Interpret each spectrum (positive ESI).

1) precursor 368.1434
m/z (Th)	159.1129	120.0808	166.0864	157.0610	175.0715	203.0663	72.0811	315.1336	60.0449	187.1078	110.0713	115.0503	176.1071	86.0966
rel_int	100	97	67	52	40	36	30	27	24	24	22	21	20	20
label	C7H15N2O2+	-	C9H12NO2+	C6H9N2O3+	C6H11N2O4+ (C10H11NO3 lost)	C7H11N2O5+ (C9H11NO2 lost)	C4H10N+	C14H21NO7+•	C2H6NO+	C8H15N2O3+ (C8H7NO4 lost)	C5H8N3+	C4H7N2O2+	C11H14NO+ (C5H8N2O6 lost)	C5H12N+
-> Tentatively Ser-Asp-Phe, NC(CO)C(=O)NC(CC(=O)O)C(=O)NC(Cc1ccccc1)C(=O)O or a related isomer (C16H21N3O7, [M+H]+). Confidence 0.52. Elutes at 1.2 min.
Ranked candidates for C16H21N3O7 [M+H]+: Ser-Asp-Phe, NC(CO)C(=O)NC(CC(=O)O)C(=O)NC(Cc1ccccc1)C(=O)O (0.35); something else (0.65)

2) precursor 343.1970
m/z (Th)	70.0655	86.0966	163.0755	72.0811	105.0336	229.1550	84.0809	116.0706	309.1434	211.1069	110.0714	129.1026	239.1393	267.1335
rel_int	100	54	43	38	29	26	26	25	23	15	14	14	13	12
label	C4H8N+	C5H12N+	C10H11O2+ (C5H16N4O3 lost)	C4H10N+	C7H5O+	C11H21N2O3+ (C4H6N2O2 lost)	C5H10N+	C5H10NO2+	-	C10H15N2O3+ (C5H12N2O2 lost)	C5H8N3+	C6H13N2O+	C12H19N2O3+ (C3H8N2O2 lost)	C13H19N2O4+ (C2H8N2O lost)
-> Tentatively Asn-Pro-Ile, CCC(C)C(NC(=O)C1CCCN1C(=O)C(N)CC(N)=O)C(=O)O or a related isomer (C15H26N4O5, [M+H]+). Confidence 0.52. Elutes at 1.2 min.
Ranked candidates for C15H26N4O5 [M+H]+: Asn-Pro-Ile, CCC(C)C(NC(=O)C1CCCN1C(=O)C(N)CC(N)=O)C(=O)O (0.13); Asn-Pro-Leu, CC(C)CC(NC(=O)C1CCCN1C(=O)C(N)CC(N)=O)C(=O)O (0.08); something else (0.79)

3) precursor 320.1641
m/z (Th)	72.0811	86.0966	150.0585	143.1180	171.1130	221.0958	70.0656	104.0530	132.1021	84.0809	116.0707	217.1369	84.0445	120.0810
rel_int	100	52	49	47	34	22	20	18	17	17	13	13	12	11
label	C4H10N+	C5H12N+	C5H12NO2S+ (C8H14N2O2 lost)	C7H15N2O+ (C6H11NO3S lost)	C8H15N2O2+ (C5H11NO2S lost)	C8H17N2O3S+ (C5H9NO lost)	C4H8N+	C4H10NS+	C6H14NO2+ (C7H12N2O2S lost)	C5H10N+	C5H10NO2+	C10H21N2OS+ (C3H5NO3 lost)	C4H6NO+	-
-> Likely formula C13H25N3O4S ([M+H]+, ion C13H26N3O4S+). Confidence 0.97. Elutes at 1.2 min.
Ranked candidates for C13H25N3O4S [M+H]+: Val-Ala-Met, CSCCC(NC(=O)C(C)NC(=O)C(N)C(C)C)C(=O)O (0.28); something else (0.72)

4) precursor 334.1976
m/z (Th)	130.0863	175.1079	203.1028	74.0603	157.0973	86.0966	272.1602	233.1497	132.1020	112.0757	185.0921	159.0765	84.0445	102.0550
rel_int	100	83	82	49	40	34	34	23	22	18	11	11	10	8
label	C6H12NO2+	C7H15N2O3+ (C7H13NO3 lost)	C8H15N2O4+ (C6H13NO2 lost)	C3H8NO+	C7H13N2O2+ (C7H15NO4 lost)	C5H12N+	C12H22N3O4+ (C2H6O2 lost)	C10H21N2O4+ (C4H7NO2 lost)	C6H14NO2+	C6H10NO+	C8H13N2O3+ (C6H15NO3 lost)	C6H11N2O3+ (C8H17NO3 lost)	C4H6NO+	C4H8NO2+
-> Tentatively Thr-Thr-Leu, CC(C)CC(NC(=O)C(NC(=O)C(N)C(C)O)C(C)O)C(=O)O or a related isomer (C14H27N3O6, [M+H]+). Confidence 0.51. Elutes at 1.2 min.
Ranked candidates for C14H27N3O6 [M+H]+: Thr-Thr-Leu, CC(C)CC(NC(=O)C(NC(=O)C(N)C(C)O)C(C)O)C(=O)O (0.15); Thr-Thr-Ile, CCC(C)C(NC(=O)C(NC(=O)C(N)C(C)O)C(C)O)C(=O)O (0.11); something else (0.74)

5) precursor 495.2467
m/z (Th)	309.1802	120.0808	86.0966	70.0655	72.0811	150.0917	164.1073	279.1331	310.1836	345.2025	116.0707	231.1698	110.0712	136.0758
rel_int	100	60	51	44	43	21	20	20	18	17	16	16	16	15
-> By mass alone: 116.0707 C5H10NO2+, 86.0966 C5H12N+, 72.0811 C4H10N+, 70.0655 C4H8N+. No confident formula. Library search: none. Elutes at 1.2 min.

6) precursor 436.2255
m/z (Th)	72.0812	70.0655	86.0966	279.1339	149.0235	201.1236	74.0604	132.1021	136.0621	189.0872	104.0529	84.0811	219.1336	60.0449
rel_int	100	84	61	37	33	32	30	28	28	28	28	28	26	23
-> By mass alone: 86.0966 C5H12N+, 84.0811 C5H10N+, 74.0604 C3H8NO+, 72.0812 C4H10N+, 70.0655 C4H8N+, 60.0449 C2H6NO+. Formula candidates: C22H34N3O4S+ (score 0.12, explains 92%). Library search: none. Elutes at 1.2 min.

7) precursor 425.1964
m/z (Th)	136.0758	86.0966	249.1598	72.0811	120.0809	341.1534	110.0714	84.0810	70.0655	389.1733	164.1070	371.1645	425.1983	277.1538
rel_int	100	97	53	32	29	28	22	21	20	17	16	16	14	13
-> Neutral losses: 3 H2O to 371.1645. By mass alone: 86.0966 C5H12N+, 84.0810 C5H10N+, 72.0811 C4H10N+, 70.0655 C4H8N+. No confident formula. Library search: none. Elutes at 1.2 min.

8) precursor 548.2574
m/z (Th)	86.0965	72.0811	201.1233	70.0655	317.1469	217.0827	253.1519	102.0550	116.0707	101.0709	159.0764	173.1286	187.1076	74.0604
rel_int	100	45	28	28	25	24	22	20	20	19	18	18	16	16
label	C5H12N+	C4H10N+	C9H17N2O3+	C4H8N+	C12H21N4O6+	C8H13N2O5+	C8H21N4O5+	C4H8NO2+	C5H10NO2+	C4H9N2O+	C6H11N2O3+	C8H17N2O2+	C8H15N2O3+	C3H8NO+
-> Tentative composition C22H38N5O11+. This scan alone may not settle the call. Confidence 0.67. Elutes at 1.2 min.

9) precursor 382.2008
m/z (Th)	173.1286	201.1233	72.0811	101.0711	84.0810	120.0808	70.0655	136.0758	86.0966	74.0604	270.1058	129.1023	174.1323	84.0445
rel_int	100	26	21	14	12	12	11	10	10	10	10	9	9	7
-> By mass alone: 101.0711 C4H9N2O+, 86.0966 C5H12N+, 84.0810 C5H10N+, 84.0445 C4H6NO+, 74.0604 C3H8NO+, 72.0811 C4H10N+, 70.0655 C4H8N+. No confident formula. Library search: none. Elutes at 1.2 min.

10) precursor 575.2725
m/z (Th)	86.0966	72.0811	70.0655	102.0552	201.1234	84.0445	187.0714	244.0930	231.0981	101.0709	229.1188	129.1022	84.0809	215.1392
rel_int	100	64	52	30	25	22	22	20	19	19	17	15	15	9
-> By mass alone: 102.0552 C4H8NO2+, 101.0709 C4H9N2O+, 86.0966 C5H12N+, 84.0809 C5H10N+, 84.0445 C4H6NO+, 72.0811 C4H10N+, 70.0655 C4H8N+. No confident formula. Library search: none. Elutes at 1.2 min.

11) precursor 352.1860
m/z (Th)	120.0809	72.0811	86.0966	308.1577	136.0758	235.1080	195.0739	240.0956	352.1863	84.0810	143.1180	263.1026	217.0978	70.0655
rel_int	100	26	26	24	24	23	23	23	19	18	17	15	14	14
label	-	C4H10N+	C5H12N+	-	C8H10NO+	C12H15N2O3+ (C5H11NO2 lost)	-	-	C17H26N3O5+ precursor	C5H10N+	C7H15N2O+	C13H15N2O4+ (C4H11NO lost)	C12H13N2O2+ (C5H13NO3 lost)	C4H8N+
-> Tentatively Ser-Val-Phe, CC(C)C(NC(=O)C(N)CO)C(=O)NC(Cc1ccccc1)C(=O)O or a related isomer (C17H25N3O5, [M+H]+). Confidence 0.51. Elutes at 1.3 min.

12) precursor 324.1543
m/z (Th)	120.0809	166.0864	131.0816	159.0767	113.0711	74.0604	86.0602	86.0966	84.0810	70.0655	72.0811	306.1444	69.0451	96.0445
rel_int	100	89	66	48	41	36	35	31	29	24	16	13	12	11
label	-	C9H12NO2+ (C6H10N2O3 lost)	C5H11N2O2+ (C10H11NO3 lost)	C6H11N2O3+ (C9H11NO2 lost)	C5H9N2O+	C3H8NO+	C4H8NO+	C5H12N+	C5H10N+	C4H8N+	C4H10N+	C15H20N3O4+ (H2O lost)	C3H5N2+	C5H6NO+
-> Tentatively Gly-Thr-Phe, CC(O)C(NC(=O)CN)C(=O)NC(Cc1ccccc1)C(=O)O or a related isomer (C15H21N3O5, [M+H]+). Confidence 0.63. Elutes at 1.3 min.
Ranked candidates for C15H21N3O5 [M+H]+: Gly-Thr-Phe, CC(O)C(NC(=O)CN)C(=O)NC(Cc1ccccc1)C(=O)O (0.63); Thr-Gly-Phe, CC(O)C(N)C(=O)NCC(=O)NC(Cc1ccccc1)C(=O)O (0.05); something else (0.32)

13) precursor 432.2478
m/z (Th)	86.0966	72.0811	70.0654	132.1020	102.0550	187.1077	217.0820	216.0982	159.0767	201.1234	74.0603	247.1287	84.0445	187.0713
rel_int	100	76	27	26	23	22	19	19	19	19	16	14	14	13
label	C5H12N+	C4H10N+	C4H8N+	C6H14NO2+	C4H8NO2+	C8H15N2O3+	C8H13N2O5+	C8H14N3O4+	C6H11N2O3+	C9H17N2O3+	C3H8NO+	C10H19N2O5+ (C8H15N3O2 lost)	C4H6NO+	C7H11N2O4+
-> Likely formula C18H33N5O7 ([M+H]+, ion C18H34N5O7+). This scan alone may not settle the call. Confidence 0.73. Elutes at 1.3 min.

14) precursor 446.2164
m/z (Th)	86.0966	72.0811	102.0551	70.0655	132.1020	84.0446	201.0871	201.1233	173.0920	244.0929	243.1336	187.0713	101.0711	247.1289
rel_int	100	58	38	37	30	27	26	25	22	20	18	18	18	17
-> By mass alone: 173.0920 C7H13N2O3+, 102.0551 C4H8NO2+, 101.0711 C4H9N2O+, 86.0966 C5H12N+, 84.0446 C4H6NO+, 72.0811 C4H10N+, 70.0655 C4H8N+. No confident formula. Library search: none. Elutes at 1.3 min.

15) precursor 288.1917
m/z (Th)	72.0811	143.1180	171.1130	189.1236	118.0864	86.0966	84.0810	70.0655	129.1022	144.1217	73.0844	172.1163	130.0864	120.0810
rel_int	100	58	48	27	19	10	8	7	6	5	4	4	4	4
label	C4H10N+	C7H15N2O+ (C6H11NO3 lost)	C8H15N2O2+ (C5H11NO2 lost)	C8H17N2O3+ (C5H9NO lost)	C5H12NO2+ (C8H14N2O2 lost)	C5H12N+	C5H10N+	C4H8N+	C6H13N2O+ (C7H13NO3 lost)	-	-	-	-	-
-> Tentatively Val-Ala-Val, CC(NC(=O)C(N)C(C)C)C(=O)NC(C(=O)O)C(C)C or a related isomer (C13H25N3O4, [M+H]+). Class: Polypeptides. Confidence 0.52. Elutes at 1.3 min.
Ranked candidates for C13H25N3O4 [M+H]+: Val-Ala-Val, CC(NC(=O)C(N)C(C)C)C(=O)NC(C(=O)O)C(C)C (0.52); something else (0.48)

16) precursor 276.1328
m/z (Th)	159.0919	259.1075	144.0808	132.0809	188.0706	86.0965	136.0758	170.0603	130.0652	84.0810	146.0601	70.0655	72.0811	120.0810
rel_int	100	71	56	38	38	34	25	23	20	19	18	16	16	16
label	C10H11N2+ (C4H7NO3 lost)	C14H15N2O3+ (NH3 lost)	C10H10N+ (C4H8N2O3 lost)	C9H10N+ (C5H8N2O3 lost)	C11H10NO2+ (C3H8N2O lost)	C5H12N+ (C9H6N2O3 lost)	C8H10NO+ (C6H8N2O2 lost)	C11H8NO+ (C3H10N2O2 lost)	C9H8N+ (C5H10N2O3 lost)	C5H10N+ (C9H8N2O3 lost)	C9H8NO+ (C5H10N2O2 lost)	C4H8N+	C4H10N+	-
-> Tentatively tryptophylalanine, CC(NC(=O)C(N)Cc1c[nH]c2ccccc12)C(=O)O or a related isomer (C14H17N3O3, [M+H]+). Class: Carboxylic acids and derivatives. Confidence 0.64. Elutes at 1.3 min.
Ranked candidates for C14H17N3O3 [M+H]+: tryptophylalanine, CC(NC(=O)C(N)Cc1c[nH]c2ccccc12)C(=O)O (0.64); Alanyl-tryptophan, CC(N)C(=O)NC(Cc1c[nH]c2ccccc12)C(=O)O (0.04); something else (0.32)

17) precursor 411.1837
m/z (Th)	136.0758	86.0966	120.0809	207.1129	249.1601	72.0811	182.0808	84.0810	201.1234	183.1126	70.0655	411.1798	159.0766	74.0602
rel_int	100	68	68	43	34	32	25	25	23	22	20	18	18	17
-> By mass alone: 159.0766 C6H11N2O3+, 86.0966 C5H12N+, 84.0810 C5H10N+, 74.0602 C3H8NO+, 72.0811 C4H10N+, 70.0655 C4H8N+. No confident formula. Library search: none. Elutes at 1.3 min.

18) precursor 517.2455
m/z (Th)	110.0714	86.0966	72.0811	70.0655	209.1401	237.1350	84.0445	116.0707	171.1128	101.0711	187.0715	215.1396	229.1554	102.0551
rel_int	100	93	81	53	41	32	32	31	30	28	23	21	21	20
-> By mass alone: 116.0707 C5H10NO2+, 102.0551 C4H8NO2+, 101.0711 C4H9N2O+, 86.0966 C5H12N+, 84.0445 C4H6NO+, 72.0811 C4H10N+, 70.0655 C4H8N+. No confident formula. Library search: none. Elutes at 1.3 min.

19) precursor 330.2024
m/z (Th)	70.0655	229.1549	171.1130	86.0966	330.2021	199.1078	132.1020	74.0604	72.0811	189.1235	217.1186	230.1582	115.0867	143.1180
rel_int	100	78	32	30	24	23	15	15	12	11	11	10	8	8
label	C4H8N+	C11H21N2O3+ (C4H7NO2 lost)	C8H15N2O2+ (C7H13NO3 lost)	C5H12N+	C15H28N3O5+ precursor	C9H15N2O3+ (C6H13NO2 lost)	C6H14NO2+ (C9H14N2O3 lost)	C3H8NO+	C4H10N+	C8H17N2O3+ (C7H11NO2 lost)	C9H17N2O4+ (C6H11NO lost)	-	C5H11N2O+	C7H15N2O+ (C8H13NO4 lost)
-> Likely formula C15H27N3O5 ([M+H]+, ion C15H28N3O5+). Class: Carboxylic acids and derivatives. Confidence 0.98. Elutes at 1.3 min.
Ranked candidates for C15H27N3O5 [M+H]+: Thr-Pro-Ile, CCC(C)C(NC(=O)C1CCCN1C(=O)C(N)C(C)O)C(=O)O (0.27); Thr-Pro-Leu, CC(C)CC(NC(=O)C1CCCN1C(=O)C(N)C(C)O)C(=O)O (0.15); something else (0.58)

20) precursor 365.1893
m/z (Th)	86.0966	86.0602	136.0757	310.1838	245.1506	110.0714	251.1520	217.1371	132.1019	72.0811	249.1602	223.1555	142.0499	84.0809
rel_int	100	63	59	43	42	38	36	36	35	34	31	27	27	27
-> By mass alone: 142.0499 C6H8NO3+, 86.0966 C5H12N+, 86.0602 C4H8NO+, 84.0809 C5H10N+, 72.0811 C4H10N+. Formula candidates: C19H29N2O3S+ (score 0.22, explains 86%). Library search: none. Elutes at 1.3 min.

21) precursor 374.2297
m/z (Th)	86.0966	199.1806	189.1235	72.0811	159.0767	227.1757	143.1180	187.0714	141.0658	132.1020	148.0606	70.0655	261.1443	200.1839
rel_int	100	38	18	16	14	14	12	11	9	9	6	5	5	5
label	C5H12N+	C11H23N2O+ (C6H9NO5 lost)	C8H17N2O3+ (C9H15NO3 lost)	C4H10N+	C6H11N2O3+	C12H23N2O2+ (C5H9NO4 lost)	C7H15N2O+	C7H11N2O4+ (C10H21NO2 lost)	C6H9N2O2+	C6H14NO2+	C5H10NO4+	C4H8N+	C11H21N2O5+ (C6H11NO lost)	-
-> Likely formula C17H31N3O6 ([M+H]+, ion C17H32N3O6+). Confidence 1.00. Elutes at 1.3 min.
Ranked candidates for C17H31N3O6 [M+H]+: Leu-Leu-Glu, CC(C)CC(N)C(=O)NC(CC(C)C)C(=O)NC(CCC(=O)O)C(=O)O (0.11); Ile-Leu-Glu, CCC(C)C(N)C(=O)NC(CC(C)C)C(=O)NC(CCC(=O)O)C(=O)O (0.06); Ile-Ile-Glu, CCC(C)C(N)C(=O)NC(C(=O)NC(CCC(=O)O)C(=O)O)C(C)CC (0.04); something else (0.79)

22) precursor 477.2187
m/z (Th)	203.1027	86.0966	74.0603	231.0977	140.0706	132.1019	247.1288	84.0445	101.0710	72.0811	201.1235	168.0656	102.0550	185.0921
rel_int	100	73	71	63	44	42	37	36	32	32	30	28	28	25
label	C8H15N2O4+	C5H12N+	C3H8NO+	C9H15N2O5+	C7H10NO2+	C6H14NO2+	C10H19N2O5+	C4H6NO+	C4H9N2O+	C4H10N+	C9H17N2O3+	C8H10NO3+	C4H8NO2+	C8H13N2O3+
-> Likely formula C19H32N4O10 ([M+H]+, ion C19H33N4O10+). Confidence 0.80. Elutes at 1.3 min.

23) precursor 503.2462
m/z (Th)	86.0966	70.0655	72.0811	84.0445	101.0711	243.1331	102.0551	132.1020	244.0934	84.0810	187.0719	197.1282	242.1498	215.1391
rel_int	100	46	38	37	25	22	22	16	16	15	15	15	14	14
label	C5H12N+	C4H8N+	C4H10N+	C4H6NO+	C4H9N2O+	C11H19N2O4+	C4H8NO2+	C6H14NO2+	C9H14N3O5+	C5H10N+	-	C10H17N2O2+	C11H20N3O3+	C10H19N2O3+
-> Likely formula C20H34N6O9 ([M+H]+, ion C20H35N6O9+). This scan alone may not settle the call. Confidence 0.87. Elutes at 1.3 min.

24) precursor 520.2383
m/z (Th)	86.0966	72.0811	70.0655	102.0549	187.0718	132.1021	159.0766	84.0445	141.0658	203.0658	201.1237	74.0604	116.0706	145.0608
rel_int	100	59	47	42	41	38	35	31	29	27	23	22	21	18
label	C5H12N+	C4H10N+	C4H8N+	C4H8NO2+	C7H11N2O4+	C6H14NO2+	C6H11N2O3+	C4H6NO+	C6H9N2O2+	C7H11N2O5+	C9H17N2O3+	C3H8NO+	C5H10NO2+	C5H9N2O3+
-> Tentative composition C22H35N5NaO8+. Another ion of the same compound would help confirm this. Confidence 0.72. Elutes at 1.3 min.

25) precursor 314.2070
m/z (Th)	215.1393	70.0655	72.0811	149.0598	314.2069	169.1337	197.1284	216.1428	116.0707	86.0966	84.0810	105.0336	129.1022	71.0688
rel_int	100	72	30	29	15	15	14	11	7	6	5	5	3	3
label	C10H19N2O3+ (C5H9NO lost)	C4H8N+	C4H10N+	C9H9O2+ (C6H19N3O2 lost)	C15H28N3O4+ precursor	C9H17N2O+ (C6H11NO3 lost)	C10H17N2O2+ (C5H11NO2 lost)	-	C5H10NO2+ (C10H18N2O2 lost)	C5H12N+	C5H10N+	C7H5O+	-	-
-> Tentatively Val-Pro-Val, CC(C)C(N)C(=O)N1CCCC1C(=O)NC(C(=O)O)C(C)C or a related isomer (C15H27N3O4, [M+H]+). Confidence 0.55. Elutes at 1.3 min.
Ranked candidates for C15H27N3O4 [M+H]+: Val-Pro-Val, CC(C)C(N)C(=O)N1CCCC1C(=O)NC(C(=O)O)C(C)C (0.55); something else (0.45)

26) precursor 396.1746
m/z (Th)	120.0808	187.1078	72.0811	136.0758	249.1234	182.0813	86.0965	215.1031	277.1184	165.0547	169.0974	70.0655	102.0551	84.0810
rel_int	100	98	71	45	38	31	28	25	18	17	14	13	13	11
label	-	C8H15N2O3+	C4H10N+	C8H10NO+	C13H17N2O3+ (C5H9NO4 lost)	C9H12NO3+	C5H12N+	C9H15N2O4+ (C9H11NO3 lost)	C14H17N2O4+ (C4H9NO3 lost)	C9H9O3+	C8H13N2O2+	C4H8N+	C4H8NO2+	C5H10N+
-> Tentatively Asp-Val-Tyr, CC(C)C(NC(=O)C(N)CC(=O)O)C(=O)NC(Cc1ccc(O)cc1)C(=O)O or a related isomer (C18H25N3O7, [M+H]+). Confidence 0.59. Elutes at 1.3 min.
Ranked candidates for C18H25N3O7 [M+H]+: Asp-Val-Tyr, CC(C)C(NC(=O)C(N)CC(=O)O)C(=O)NC(Cc1ccc(O)cc1)C(=O)O (0.59); Val-Asp-Tyr, CC(C)C(N)C(=O)NC(CC(=O)O)C(=O)NC(Cc1ccc(O)cc1)C(=O)O (0.06); something else (0.35)

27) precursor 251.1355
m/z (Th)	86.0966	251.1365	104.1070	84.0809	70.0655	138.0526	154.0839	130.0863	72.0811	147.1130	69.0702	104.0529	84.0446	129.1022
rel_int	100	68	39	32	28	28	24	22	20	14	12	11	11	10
label	C5H12N+ (C6H8NNaO3 lost)	C11H20N2NaO3+ precursor	C5H14NO+ (C6H6NNaO2 lost)	C5H10N+ (C6H10NNaO3 lost)	C4H8N+ (C7H12NNaO3 lost)	C5H9NNaO2+ (C6H11NO lost)	C6H13NNaO2+ (C5H7NO lost)	C6H12NO2+ (C5H8NNaO lost)	C4H10N+ (C7H10NNaO3 lost)	C6H15N2O2+ (C5H5NaO lost)	C5H9+ (C6H11N2NaO3 lost)	-	C4H6NO+ (C7H14NNaO2 lost)	C6H13N2O+ (C5H7NaO2 lost)
-> Tentative composition C11H20N2NaO3+. This scan alone may not settle the call. Confidence 0.66. Elutes at 1.3 min.

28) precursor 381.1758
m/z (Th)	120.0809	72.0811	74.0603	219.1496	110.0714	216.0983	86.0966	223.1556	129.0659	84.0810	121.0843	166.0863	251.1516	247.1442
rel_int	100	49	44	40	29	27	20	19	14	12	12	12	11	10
label	-	C4H10N+	C3H8NO+	C13H19N2O+ (C4H6N2O5 lost)	C5H8N3+	C8H14N3O4+ (C9H11NO2 lost)	C5H12N+	-	C5H9N2O2+	C5H10N+	-	C9H12NO2+	-	C14H19N2O2+ (C3H6N2O4 lost)
-> Tentatively Asn-Thr-Phe, CC(O)C(NC(=O)C(N)CC(N)=O)C(=O)NC(Cc1ccccc1)C(=O)O or a related isomer (C17H24N4O6, [M+H]+). This scan alone may not settle the call. Confidence 0.61. Elutes at 1.3 min.
Ranked candidates for C17H24N4O6 [M+H]+: Asn-Thr-Phe, CC(O)C(NC(=O)C(N)CC(N)=O)C(=O)NC(Cc1ccccc1)C(=O)O (0.61); something else (0.39)

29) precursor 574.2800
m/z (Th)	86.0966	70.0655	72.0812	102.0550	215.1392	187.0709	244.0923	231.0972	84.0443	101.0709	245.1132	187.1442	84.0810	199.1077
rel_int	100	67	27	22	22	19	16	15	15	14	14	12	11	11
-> By mass alone: 102.0550 C4H8NO2+, 101.0709 C4H9N2O+, 86.0966 C5H12N+, 84.0810 C5H10N+, 84.0443 C4H6NO+, 72.0812 C4H10N+, 70.0655 C4H8N+. No confident formula. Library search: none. Elutes at 1.4 min.

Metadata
Organism or sample type: Mus musculus
MS platform: Q Exactive
Preparation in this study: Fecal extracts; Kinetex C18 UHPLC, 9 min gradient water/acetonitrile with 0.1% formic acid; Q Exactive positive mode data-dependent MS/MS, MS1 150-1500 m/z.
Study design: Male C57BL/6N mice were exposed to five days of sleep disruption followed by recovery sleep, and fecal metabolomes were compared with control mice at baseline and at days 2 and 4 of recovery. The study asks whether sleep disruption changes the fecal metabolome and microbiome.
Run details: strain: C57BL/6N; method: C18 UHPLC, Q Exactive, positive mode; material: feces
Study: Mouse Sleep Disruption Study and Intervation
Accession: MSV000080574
